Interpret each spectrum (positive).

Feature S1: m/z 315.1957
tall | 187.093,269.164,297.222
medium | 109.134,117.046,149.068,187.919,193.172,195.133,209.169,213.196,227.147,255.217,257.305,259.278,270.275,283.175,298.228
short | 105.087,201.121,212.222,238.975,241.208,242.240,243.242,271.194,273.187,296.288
Composition C20H27O3+; not identified further. This scan alone may not settle the call. Some main peaks are unassigned, so the spectrum may be mixed. Eluted at 10.2 min.

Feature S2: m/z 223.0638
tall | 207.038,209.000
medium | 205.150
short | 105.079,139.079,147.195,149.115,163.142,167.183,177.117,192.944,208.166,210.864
Likely siloxane background ion. This scan alone may not settle the call. Eluted at 10.8 min.

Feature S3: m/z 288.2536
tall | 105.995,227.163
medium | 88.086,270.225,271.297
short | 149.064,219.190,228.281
Ion formula probably C16H34NO3+. Some main peaks are unassigned, so the spectrum may be mixed. Eluted at 11.3 min.

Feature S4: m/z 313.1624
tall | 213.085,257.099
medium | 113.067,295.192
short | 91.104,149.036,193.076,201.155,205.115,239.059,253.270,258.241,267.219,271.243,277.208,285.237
Ion formula probably C14H26NaO6+. This scan alone may not settle the call. Eluted at 11.4 min.
Peaks:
- m/z 257.099 C10H18NaO6+ loss of C4H8
Ranked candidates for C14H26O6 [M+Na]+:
- CC(C)(C)OC(=O)OCCCCOC(=O)OC(C)(C)C (in silico): 0.10
- other: 0.90

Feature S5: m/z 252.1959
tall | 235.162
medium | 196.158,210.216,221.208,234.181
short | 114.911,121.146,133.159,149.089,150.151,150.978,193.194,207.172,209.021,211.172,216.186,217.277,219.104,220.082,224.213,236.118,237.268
Ion formula probably C15H26NO2+. Some main peaks are unassigned, so the spectrum may be mixed. Eluted at 11.4 min.

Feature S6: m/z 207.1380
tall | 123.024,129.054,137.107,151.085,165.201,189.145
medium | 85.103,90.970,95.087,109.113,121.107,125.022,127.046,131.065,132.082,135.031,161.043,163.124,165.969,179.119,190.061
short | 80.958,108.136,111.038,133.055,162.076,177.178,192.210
Composition C13H19O2+; not identified further. This scan alone may not settle the call. Some main peaks are unassigned, so the spectrum may be mixed. Eluted at 11.5 min.

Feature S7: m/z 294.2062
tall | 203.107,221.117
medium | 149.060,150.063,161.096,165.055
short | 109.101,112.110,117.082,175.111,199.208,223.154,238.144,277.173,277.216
Likely formula C17H24O3 ([M+NH4]+, ion C17H28NO3+). Eluted at 11.9 min.
Peaks:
- m/z 149.060 C9H9O2+
- m/z 161.096 C11H13O+
- m/z 165.055 C9H9O3+
- m/z 175.111 C12H15O+
- m/z 221.117 C13H17O3+ loss of C4H11N

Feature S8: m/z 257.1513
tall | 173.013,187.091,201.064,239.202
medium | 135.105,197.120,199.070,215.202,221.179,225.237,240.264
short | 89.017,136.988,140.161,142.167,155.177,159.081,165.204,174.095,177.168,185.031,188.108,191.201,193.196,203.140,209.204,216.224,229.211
Composition C15H22NaO2+; not identified further. Another ion of the same compound would help confirm this. Some main peaks are unassigned, so the spectrum may be mixed. Eluted at 12.3 min.

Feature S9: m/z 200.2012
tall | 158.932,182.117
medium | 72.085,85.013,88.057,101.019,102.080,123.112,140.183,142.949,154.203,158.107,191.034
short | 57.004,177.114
Ion formula probably C12H26NO+. Some main peaks are unassigned, so the spectrum may be mixed. Eluted at 12.8 min.

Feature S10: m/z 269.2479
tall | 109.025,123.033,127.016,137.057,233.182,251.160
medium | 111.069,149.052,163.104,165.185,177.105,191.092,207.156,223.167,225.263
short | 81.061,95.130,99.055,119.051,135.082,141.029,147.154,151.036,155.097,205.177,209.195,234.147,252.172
Composition C17H33O2+; not identified further. This scan alone may not settle the call. Some main peaks are unassigned, so the spectrum may be mixed. Eluted at 12.8 min.

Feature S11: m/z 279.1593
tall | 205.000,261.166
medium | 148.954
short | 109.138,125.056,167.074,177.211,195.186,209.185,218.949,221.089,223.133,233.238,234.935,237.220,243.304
Composition C16H23O4+; not identified further. This scan alone may not settle the call. Some main peaks are unassigned, so the spectrum may be mixed. Eluted at 12.8 min.

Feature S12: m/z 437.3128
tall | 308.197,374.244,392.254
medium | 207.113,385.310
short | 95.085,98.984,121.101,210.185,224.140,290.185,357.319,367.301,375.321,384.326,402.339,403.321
Ion formula probably C23H41N4O4+. Eluted at 12.9 min.
Peaks:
- m/z 207.113 C11H15N2O2+
- m/z 308.197 C16H26N3O3+
- m/z 374.244 C21H32N3O3+ loss of C2H9NO
- m/z 392.254 C21H34N3O4+ loss of C2H7N

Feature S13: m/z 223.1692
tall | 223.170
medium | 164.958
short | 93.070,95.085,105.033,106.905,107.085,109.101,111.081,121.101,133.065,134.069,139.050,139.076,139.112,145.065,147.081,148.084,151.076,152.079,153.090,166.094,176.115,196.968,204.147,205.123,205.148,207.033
Ion formula probably C14H23O2+. This scan alone may not settle the call. Eluted at 13.0 min.

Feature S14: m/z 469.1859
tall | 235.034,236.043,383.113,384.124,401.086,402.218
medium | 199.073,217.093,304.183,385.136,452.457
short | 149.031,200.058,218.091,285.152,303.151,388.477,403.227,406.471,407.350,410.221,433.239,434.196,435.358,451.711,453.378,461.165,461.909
Ion formula probably C26H29O8+. This scan alone may not settle the call. Eluted at 13.2 min.

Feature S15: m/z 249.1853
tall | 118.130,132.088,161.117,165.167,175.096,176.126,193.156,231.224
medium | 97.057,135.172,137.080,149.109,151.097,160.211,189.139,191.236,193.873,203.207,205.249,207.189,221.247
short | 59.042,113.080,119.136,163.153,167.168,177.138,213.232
Composition C16H25O2+; not identified further. This scan alone may not settle the call. Some main peaks are unassigned, so the spectrum may be mixed. Eluted at 13.4 min.

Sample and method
Sample origin: Homo sapiens
MS platform: LTQ Orbitrap Velos
Preparation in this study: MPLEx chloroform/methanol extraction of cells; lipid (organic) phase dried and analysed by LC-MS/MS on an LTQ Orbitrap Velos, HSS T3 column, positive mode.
Study design: Primary human lung fibroblasts were infected with recombinant MERS coronavirus (icMERS-CoV) or mock-infected, and cells were collected over a 0 to 48 h time course for lipidomics. The design compares infected with time-matched mock cells, with five replicates per condition.
Method: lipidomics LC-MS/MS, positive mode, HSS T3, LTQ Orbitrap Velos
Time: 12 h
Treatment: icMERS-CoV infection
Material: primary lung fibroblasts
Dataset: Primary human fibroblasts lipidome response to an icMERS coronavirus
